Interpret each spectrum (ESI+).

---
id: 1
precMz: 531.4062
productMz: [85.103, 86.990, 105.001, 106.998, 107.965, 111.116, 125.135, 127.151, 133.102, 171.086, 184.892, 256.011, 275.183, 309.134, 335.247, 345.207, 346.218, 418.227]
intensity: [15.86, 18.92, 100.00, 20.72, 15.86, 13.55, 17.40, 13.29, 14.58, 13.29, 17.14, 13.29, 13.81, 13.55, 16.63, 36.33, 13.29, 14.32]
Ion formula probably C30H59O5S+. RT 631 s.

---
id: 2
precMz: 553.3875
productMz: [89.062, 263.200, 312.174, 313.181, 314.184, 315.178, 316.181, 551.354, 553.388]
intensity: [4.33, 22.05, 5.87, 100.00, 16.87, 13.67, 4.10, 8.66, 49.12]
Ion formula probably C30H58NaO5S+. RT 631 s.
Candidates for C30H58O5S [M+Na]+, with the chance of each: Didodecyl 3,3'-sulphinylbispropionate, CCCCCCCCCCCCOC(=O)CC[S+]([O-])CCC(=O)OCCCCCCCCCCCC: 0.37; not listed: 0.63

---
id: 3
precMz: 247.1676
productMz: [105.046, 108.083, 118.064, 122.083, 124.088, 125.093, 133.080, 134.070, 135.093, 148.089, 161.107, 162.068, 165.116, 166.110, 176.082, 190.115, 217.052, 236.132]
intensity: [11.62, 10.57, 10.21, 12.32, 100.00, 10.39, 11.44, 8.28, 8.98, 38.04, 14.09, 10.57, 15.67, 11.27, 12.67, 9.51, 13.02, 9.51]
Ion formula probably C16H23O2+. This scan alone may not settle the call. RT 645 s.

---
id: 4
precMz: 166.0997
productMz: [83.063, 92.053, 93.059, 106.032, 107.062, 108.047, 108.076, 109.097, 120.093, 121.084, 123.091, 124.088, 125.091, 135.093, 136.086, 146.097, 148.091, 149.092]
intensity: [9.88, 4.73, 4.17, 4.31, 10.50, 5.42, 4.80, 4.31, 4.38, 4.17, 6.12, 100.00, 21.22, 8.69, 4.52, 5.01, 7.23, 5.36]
No annotation. RT 650 s.

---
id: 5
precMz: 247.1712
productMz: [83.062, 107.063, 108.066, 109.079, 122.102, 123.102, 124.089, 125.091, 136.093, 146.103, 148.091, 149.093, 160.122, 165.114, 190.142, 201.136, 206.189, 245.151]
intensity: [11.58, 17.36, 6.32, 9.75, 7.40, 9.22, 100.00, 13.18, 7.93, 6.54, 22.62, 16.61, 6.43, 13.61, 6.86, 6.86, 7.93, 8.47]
Composition C16H23O2+; not identified further. This scan alone may not settle the call. RT 655 s.

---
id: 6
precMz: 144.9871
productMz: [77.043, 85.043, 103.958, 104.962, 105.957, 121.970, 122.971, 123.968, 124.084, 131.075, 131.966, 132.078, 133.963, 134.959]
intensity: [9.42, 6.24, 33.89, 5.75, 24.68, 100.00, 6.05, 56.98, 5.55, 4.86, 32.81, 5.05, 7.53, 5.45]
Reads as inorganic or metal-containing ion. RT 660 s.

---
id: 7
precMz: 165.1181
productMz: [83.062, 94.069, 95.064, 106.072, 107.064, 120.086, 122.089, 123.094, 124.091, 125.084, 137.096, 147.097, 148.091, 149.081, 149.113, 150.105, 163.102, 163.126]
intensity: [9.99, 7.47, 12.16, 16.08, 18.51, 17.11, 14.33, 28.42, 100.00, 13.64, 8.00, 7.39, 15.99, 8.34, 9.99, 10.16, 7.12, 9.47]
Precursor loses NH3 to 148.091. RT 660 s.

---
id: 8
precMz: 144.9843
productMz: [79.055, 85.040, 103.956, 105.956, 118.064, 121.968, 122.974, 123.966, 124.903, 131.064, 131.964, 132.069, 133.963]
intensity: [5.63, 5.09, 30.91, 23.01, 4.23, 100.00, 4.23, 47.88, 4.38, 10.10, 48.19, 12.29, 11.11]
Reads as inorganic or metal-containing ion. RT 661 s.

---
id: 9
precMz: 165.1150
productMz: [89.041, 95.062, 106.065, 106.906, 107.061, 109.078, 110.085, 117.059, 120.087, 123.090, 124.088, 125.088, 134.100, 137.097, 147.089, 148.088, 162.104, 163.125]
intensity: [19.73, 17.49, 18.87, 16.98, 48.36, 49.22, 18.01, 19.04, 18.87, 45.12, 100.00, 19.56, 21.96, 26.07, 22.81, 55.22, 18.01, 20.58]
Precursor loses NH3 to 148.088. Fragments with one fitting formula: 106.065 C7H8N+. RT 661 s.

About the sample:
Organisms in the study include: Homo sapiens, Rattus norvegicus
Mass spectrometer: maXis
Preparation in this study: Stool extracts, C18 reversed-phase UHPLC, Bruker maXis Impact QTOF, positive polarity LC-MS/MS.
Material: stool
Method: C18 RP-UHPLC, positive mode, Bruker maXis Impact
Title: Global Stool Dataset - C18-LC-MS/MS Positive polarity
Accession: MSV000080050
